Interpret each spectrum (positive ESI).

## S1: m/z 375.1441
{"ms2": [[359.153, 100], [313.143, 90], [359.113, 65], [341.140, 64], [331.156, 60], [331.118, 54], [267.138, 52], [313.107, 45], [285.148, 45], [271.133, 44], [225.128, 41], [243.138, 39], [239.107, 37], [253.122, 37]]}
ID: No confident match or formula. It comes off at 267 s.

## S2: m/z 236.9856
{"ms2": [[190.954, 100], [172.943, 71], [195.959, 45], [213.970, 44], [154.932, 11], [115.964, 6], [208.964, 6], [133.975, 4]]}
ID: Likely inorganic or metal-containing ion. (p = 0.80). It comes off at 45 s.

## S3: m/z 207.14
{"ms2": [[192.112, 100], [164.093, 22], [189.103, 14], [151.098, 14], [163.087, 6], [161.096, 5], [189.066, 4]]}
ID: No annotation. It comes off at 146 s.

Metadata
Source given for the study: environmental samples
MS platform: Q Exactive
This injection: extract: PPL solid-phase extraction, methanol elution; method: C18 reverse phase, positive ESI, Q Exactive; latitude and longitude as deposited: 34.85 N, 121.51 W; material: seawater dissolved organic matter
Dataset: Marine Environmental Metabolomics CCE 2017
